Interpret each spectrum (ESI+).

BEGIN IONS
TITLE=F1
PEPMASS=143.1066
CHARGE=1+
55.0548 74 C4H7+ (loss of C4H8O2)
57.0704 25 C4H9+ (loss of C4H6O2)
69.0339 21 C4H5O+ (loss of C4H10O)
69.0703 100 C5H9+ (loss of C3H6O2)
71.0495 36 C4H7O+ (loss of C4H8O)
71.0859 82 C5H11+ (loss of C3H4O2)
79.0543 16 C6H7+ (loss of C2H8O2)
81.0701 22 C6H9+ (loss of C2H6O2)
83.0495 18 C5H7O+ (loss of C3H8O)
83.0857 92 C6H11+ (loss of C2H4O2)
85.0650 25 C5H9O+ (loss of C3H6O)
96.0807 16
97.0649 35 C6H9O+ (loss of C2H6O)
97.1012 61 C7H13+ (loss of CH2O2)
107.0857 26 C8H11+ (loss of 2 H2O)
114.0915 44
125.0962 32 C8H13O+ (loss of H2O)
143.1068 32 precursor
END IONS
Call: Ion C8H15O2+, likely [M+H]+ of C8H14O2; structure open. Estimated probability 0.81. Elutes at 0.1 min.
Chance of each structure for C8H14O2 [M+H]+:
CCCC1CCCC(=O)O1: 10%
none of these: 90%

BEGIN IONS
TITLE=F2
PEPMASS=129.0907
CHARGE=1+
55.0184 4 C3H3O+ (loss of C4H10O)
55.0548 62 C4H7+ (loss of C3H6O2)
68.9976 4
69.0339 4 C4H5O+ (loss of C3H8O)
69.0702 100 C5H9+ (loss of C2H4O2)
71.0495 6 C4H7O+ (loss of C3H6O)
73.0287 5 C3H5O2+ (loss of C4H8)
83.0492 41 C5H7O+ (loss of C2H6O)
83.0857 51 C6H11+ (loss of CH2O2)
84.0445 12
101.0600 6 C5H9O2+ (loss of C2H4)
111.0442 13
111.0804 14 C7H11O+ (loss of H2O)
129.0913 10 precursor
END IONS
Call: Ion C7H13O2+, likely [M+H]+ of C7H12O2; structure open. Estimated probability 0.88. Elutes at 0.1 min.

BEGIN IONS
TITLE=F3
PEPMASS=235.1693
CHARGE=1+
55.0548 5 C4H7+
57.0704 21 C4H9+
67.0547 6 C5H7+
81.0699 18 C6H9+
88.0218 6
95.0856 20 C7H11+
97.1011 4 C7H13+
107.0855 6 C8H11+
109.0646 4 C7H9O+
109.1013 13 C8H13+
119.0849 6 C9H11+
123.1167 5 C9H15+
135.1167 4 C10H15+
173.1328 5 C13H17+ (loss of C2H6O2)
175.1116 4 C12H15O+ (loss of C3H8O)
179.1068 20 C11H15O2+ (loss of C4H8)
217.1222 4
235.1696 100 precursor
END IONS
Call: Ion C15H23O2+, likely [M+H]+ of C15H22O2; structure open. Estimated probability 0.84. Elutes at 0.1 min.

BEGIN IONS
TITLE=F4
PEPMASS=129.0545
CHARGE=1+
55.0183 8 C3H3O+ (loss of C3H6O2)
55.0548 63 C4H7+ (loss of C2H2O3)
69.0338 9 C4H5O+ (loss of C2H4O2)
69.0702 100
71.0494 5 C4H7O+ (loss of C2H2O2)
73.0288 5 C3H5O2+ (loss of C3H4O)
83.0493 35 C5H7O+ (loss of CH2O2)
83.0857 55
84.0445 14
93.0700 8
101.0598 5 C5H9O2+ (loss of CO)
111.0442 13 C6H7O2+ (loss of H2O)
111.0806 18
129.0549 9 precursor
END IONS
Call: Ion C6H9O3+, likely [M+H]+ of C6H8O3; structure open. Estimated probability 0.81. Elutes at 0.2 min.

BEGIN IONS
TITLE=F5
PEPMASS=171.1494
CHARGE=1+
55.0547 29 C4H7+
67.0546 7 C5H7+
69.0701 16 C5H9+
71.0495 7 C4H7O+
72.0447 55 C3H6NO+ (loss of C6H13N)
79.0545 9 C6H7+ (loss of C3H12N2O)
81.0701 10 C6H9+ (loss of C3H10N2O)
83.0857 36 C6H11+ (piece *C1CCCCC1)
89.0710 87 C3H9N2O+ (loss of C6H10)
93.0698 7 C7H9+ (loss of C2H10N2O)
97.1012 29 C7H13+ (loss of C2H6N2O)
107.0854 12 C8H11+ (loss of CH8N2O)
109.1013 6 C8H13+ (loss of CH6N2O)
111.0441 14
125.0961 9 C8H13O+ (loss of CH6N2)
135.1167 6
139.0391 17
171.1493 100 precursor
END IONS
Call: [M+H]+ of C9H18N2O, probably 3-Cyclohexyl-1,1-dimethylurea, CN(C)C(=O)NC1CCCCC1. Estimated probability 0.73. Elutes at 0.2 min.
Chance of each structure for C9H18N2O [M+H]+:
3-Cyclohexyl-1,1-dimethylurea, CN(C)C(=O)NC1CCCCC1: 73%
N,N,4,4,6-pentamethyl-5,6-dihydro-1,3-oxazin-2-amine, CC1CC(C)(C)N=C(N(C)C)O1: 5%
none of these: 22%

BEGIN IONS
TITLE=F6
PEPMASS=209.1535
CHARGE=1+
81.0701 26 C6H9+
93.0699 25 C7H9+
95.0855 22 C7H11+
97.0648 22 C6H9O+
107.0855 36 C8H11+
121.1010 36
123.0439 25 C7H7O2+ (loss of C6H14)
123.0804 37 C8H11O+ (loss of C5H10O)
131.0492 30
133.1011 14 C10H13+ (loss of C3H8O2)
145.1011 23 C11H13+ (loss of C2H8O2)
149.0596 100
149.0963 22 C10H13O+ (loss of C3H8O)
151.1117 31 C10H15O+ (loss of C3H6O)
162.0551 32
191.0708 13
191.1424 21 C13H19O+ (loss of H2O)
209.1541 43 precursor
END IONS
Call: Ion C13H21O2+, likely [M+H]+ of C13H20O2; structure open. Estimated probability 0.85. Elutes at 0.3 min.
Chance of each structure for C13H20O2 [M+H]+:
CC(=O)C=CC12OC1(C)CCCC2(C)C: 17%
CC1CC=C2C(C)(C)CC(=O)CC2(C)O1: 5%
CC1=CC(=O)CC(C)(C)C1C=CC(C)O: 4%
none of these: 74%

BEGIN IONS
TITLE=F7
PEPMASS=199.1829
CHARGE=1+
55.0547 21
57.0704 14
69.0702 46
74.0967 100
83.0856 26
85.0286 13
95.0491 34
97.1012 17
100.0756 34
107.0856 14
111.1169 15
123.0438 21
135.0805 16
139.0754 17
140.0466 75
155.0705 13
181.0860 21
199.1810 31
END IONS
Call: Fragments with one fitting formula: 57.0704 C4H9+. Elutes at 0.3 min.

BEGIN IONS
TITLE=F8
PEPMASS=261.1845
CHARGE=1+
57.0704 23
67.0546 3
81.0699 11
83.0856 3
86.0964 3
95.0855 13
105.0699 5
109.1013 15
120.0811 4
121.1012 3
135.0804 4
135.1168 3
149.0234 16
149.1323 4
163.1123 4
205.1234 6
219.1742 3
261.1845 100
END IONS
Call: Precursor loses C2H2O to 219.1742, C4H8 to 205.1234. Fragments with one fitting formula: 149.1323 C11H17+, 135.1168 C10H15+, 109.1013 C8H13+, 105.0699 C8H9+, 95.0855 C7H11+, 86.0964 C5H12N+, 83.0856 C6H11+, 81.0699 C6H9+, 67.0546 C5H7+, 57.0704 C4H9+. Elutes at 0.3 min.

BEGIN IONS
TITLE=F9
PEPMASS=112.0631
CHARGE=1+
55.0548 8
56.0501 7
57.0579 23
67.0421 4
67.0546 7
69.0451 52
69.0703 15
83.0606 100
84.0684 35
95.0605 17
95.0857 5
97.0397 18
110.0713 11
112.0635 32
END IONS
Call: Precursor loses CO to 84.0684. Fragments with one fitting formula: 97.0397 C4H5N2O+, 95.0605 C5H7N2+, 83.0606 C4H7N2+, 69.0451 C3H5N2+, 67.0546 C5H7+, 56.0501 C3H6N+, 55.0548 C4H7+. Elutes at 0.4 min.

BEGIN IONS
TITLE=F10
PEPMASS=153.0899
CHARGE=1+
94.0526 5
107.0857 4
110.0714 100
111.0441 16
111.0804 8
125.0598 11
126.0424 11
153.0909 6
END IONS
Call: Ion C9H13O2+, likely [M+H]+ of C9H12O2; structure open. Elutes at 0.4 min.

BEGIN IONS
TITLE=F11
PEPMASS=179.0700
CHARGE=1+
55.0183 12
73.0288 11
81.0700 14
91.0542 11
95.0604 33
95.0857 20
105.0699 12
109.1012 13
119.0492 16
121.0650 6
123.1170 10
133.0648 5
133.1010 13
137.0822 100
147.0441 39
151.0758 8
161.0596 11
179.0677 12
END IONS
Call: Ion formula C10H11O3+; adduct and structure open. Elutes at 0.4 min.

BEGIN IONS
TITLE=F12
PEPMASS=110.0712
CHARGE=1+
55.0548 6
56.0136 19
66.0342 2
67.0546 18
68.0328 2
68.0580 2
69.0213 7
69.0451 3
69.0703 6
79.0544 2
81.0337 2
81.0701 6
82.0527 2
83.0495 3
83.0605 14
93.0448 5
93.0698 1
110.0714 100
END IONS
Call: Ion C5H8N3+, likely [M+H]+ of C5H7N3; structure open. Elutes at 0.5 min.

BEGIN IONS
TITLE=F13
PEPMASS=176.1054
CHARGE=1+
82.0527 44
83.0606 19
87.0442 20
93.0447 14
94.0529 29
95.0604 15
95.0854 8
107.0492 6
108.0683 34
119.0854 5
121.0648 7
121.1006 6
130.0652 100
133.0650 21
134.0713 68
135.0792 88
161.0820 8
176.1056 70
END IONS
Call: Ion formula probably C11H14NO+. The call may need more than this one scan. Elutes at 0.5 min.

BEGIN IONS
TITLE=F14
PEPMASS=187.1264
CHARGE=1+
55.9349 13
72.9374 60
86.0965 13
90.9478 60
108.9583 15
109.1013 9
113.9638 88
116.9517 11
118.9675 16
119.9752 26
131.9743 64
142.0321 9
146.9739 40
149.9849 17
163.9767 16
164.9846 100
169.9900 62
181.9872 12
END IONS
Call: Fragments with one fitting formula: 109.1013 C8H13+, 86.0965 C5H12N+. Elutes at 0.5 min.

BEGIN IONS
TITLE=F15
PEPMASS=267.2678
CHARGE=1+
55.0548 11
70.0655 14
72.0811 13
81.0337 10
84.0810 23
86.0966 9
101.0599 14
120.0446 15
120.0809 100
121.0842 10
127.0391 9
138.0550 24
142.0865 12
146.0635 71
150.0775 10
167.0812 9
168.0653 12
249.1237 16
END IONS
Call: Fragments with one fitting formula: 55.0548 C4H7+. Elutes at 0.5 min.

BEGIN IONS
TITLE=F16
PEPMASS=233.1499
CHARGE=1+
56.0500 9 C3H6N+
70.0655 19 C4H8N+
74.0604 100 C3H8NO+
84.0809 5 C5H10N+
86.0966 31 C5H12N+
101.0709 5 C4H9N2O+
112.0870 10
132.1020 28 C6H14NO2+
187.1441 20 C9H19N2O2+ (loss of CH2O2)
215.1397 5 C10H19N2O3+ (loss of H2O)
233.1488 9 precursor
END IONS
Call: Ion C10H21N2O4+, likely [M+H]+ of C10H20N2O4; structure open. Likely class: Carboxylic acids and derivatives. Estimated probability 0.96. Elutes at 0.6 min.
Chance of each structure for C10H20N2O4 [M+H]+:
Threonylleucine, CC(C)CC(NC(=O)C(N)C(C)O)C(=O)O: 30%
Thr-Ile, CCC(C)C(NC(=O)C(N)C(C)O)C(=O)O: 10%
none of these: 60%

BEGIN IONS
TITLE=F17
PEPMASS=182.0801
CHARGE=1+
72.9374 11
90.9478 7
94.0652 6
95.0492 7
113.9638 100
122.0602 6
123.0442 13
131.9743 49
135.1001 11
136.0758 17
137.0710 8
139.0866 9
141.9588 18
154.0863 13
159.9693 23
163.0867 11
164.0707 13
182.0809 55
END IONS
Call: Ion formula probably C9H12NO3+. A better scan would help confirm this. Some main peaks are unassigned, so the spectrum may be mixed. Elutes at 0.6 min.

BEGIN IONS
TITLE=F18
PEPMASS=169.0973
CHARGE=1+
55.0548 5 C4H7+
81.0701 12 C6H9+ (loss of C2H4N2O2)
120.0808 14
121.0760 14 C7H9N2+ (loss of CH4O2)
122.0883 11
123.0440 11 C7H7O2+ (loss of CH6N2)
123.0804 7
124.0758 10 C7H10NO+ (loss of CH3NO)
125.0709 9 C6H9N2O+ (loss of C2H4O)
126.0551 7 C6H8NO2+ (loss of C2H5N)
133.0760 28 C8H9N2+ (loss of 2 H2O)
139.0866 6 C7H11N2O+ (loss of CH2O)
140.0343 36
141.0381 5
141.0545 7
151.0867 100 C8H11N2O+ (loss of H2O)
152.0708 7 C8H10NO2+ (loss of NH3)
169.0973 87 precursor
END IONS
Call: Ion C8H13N2O2+, likely [M+H]+ of C8H12N2O2; structure open. Estimated probability 0.81. Elutes at 0.6 min.

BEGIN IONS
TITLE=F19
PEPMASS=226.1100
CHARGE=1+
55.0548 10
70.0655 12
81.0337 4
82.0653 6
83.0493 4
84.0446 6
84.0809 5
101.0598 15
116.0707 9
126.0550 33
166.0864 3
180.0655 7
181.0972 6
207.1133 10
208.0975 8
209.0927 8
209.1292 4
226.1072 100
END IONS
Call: Ranked ion formulas (unconfirmed): C8H20NO4S+ 0.21. Fragments with one fitting formula: 84.0809 C5H10N+, 82.0653 C5H8N+, 70.0655 C4H8N+, 55.0548 C4H7+. Often a marker: 84.0809 (lysine or pipecolate immonium), 70.0655 (proline immonium); isomers are possible. Elutes at 0.6 min.

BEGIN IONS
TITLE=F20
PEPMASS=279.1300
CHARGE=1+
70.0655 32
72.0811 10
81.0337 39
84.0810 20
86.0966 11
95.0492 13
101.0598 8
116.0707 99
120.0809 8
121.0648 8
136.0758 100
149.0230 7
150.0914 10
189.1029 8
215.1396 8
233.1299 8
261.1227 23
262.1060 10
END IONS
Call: Ranked ion formulas (unconfirmed): C9H19N4O6+ 0.47. Fragments with one fitting formula: 120.0809 C8H10N+, 116.0707 C5H10NO2+, 86.0966 C5H12N+, 84.0810 C5H10N+, 72.0811 C4H10N+, 70.0655 C4H8N+. Often a marker: 84.0810 (lysine or pipecolate immonium), 70.0655 (proline immonium); isomers are possible. Elutes at 0.6 min.

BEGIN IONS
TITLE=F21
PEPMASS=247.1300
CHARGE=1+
56.0509 9
70.0664 8
84.0446 18 C4H6NO+
86.0966 14 C5H12N+
104.0529 27
116.0707 39 C5H10NO2+
130.0500 41 C5H8NO3+
130.0863 34 C6H12NO2+
132.1018 7 C6H14NO2+
141.1023 7 C7H13N2O+
144.0809 6
155.0816 11 C7H11N2O2+ (loss of C3H8O3)
166.0863 9 C9H12NO2+ (loss of CH7NO3)
176.0919 100 C7H14NO4+ (loss of C3H5NO)
184.0425 7
184.0602 6 C8H10NO4+ (loss of C2H9NO)
201.1230 12 C9H17N2O3+ (loss of CH2O2)
212.0919 8 C10H14NO4+ (loss of H2O + NH3)
END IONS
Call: Ion C10H19N2O5+, likely [M+H]+ of C10H18N2O5; structure open. A better scan would help confirm this. Estimated probability 0.71. Elutes at 0.7 min.
Chance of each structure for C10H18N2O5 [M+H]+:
gamma-glutamylvaline, CC(C)C(NC(=O)CCC(N)C(=O)O)C(=O)O: 16%
2-amino-5-[[(1S)-1-carboxybutyl]amino]-5-oxopentanoic acid, CCCC(NC(=O)CCC(N)C(=O)O)C(=O)O: 3%
none of these: 81%

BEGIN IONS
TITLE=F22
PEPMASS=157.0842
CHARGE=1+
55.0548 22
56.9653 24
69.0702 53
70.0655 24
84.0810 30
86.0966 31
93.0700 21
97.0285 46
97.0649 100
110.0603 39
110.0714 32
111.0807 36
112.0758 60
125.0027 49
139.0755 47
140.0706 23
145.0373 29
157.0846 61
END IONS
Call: Fragments with one fitting formula: 93.0700 C7H9+, 84.0810 C5H10N+. Often a marker: 84.0810 (lysine or pipecolate immonium); isomers are possible. Elutes at 0.7 min.

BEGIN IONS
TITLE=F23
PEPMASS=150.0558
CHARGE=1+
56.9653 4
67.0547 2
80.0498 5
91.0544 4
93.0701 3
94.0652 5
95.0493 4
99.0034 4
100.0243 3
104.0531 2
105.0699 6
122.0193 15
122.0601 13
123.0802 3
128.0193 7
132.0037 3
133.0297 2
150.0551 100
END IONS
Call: Precursor loses NH3 to 133.0297, CO to 122.0601. Fragments with one fitting formula: 94.0652 C6H8N+, 91.0544 C7H7+, 80.0498 C5H6N+, 67.0547 C5H7+. Often a marker: 91.0544 (benzyl or tropylium); isomers are possible. Elutes at 0.7 min.

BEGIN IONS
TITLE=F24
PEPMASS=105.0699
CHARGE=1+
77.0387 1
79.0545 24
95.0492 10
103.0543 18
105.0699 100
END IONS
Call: Ion formula C8H9+; adduct and structure open. Elutes at 0.7 min.

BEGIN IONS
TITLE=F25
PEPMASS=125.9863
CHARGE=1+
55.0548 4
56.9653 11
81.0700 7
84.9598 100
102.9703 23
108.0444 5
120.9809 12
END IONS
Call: Probably not a sample metabolite as such: calcium adduct ion, CaC3H4NO2+. Estimated probability 0.65. Elutes at 0.7 min.

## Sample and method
Organism: Homo sapiens
Acquired on: Q Exactive
Material: feces
Method: C18 positive ESI, Q Exactive
Clinical group: healthy
Extract: ethanol-water (9:1)
Study: Amerindians UrbanizationGradient
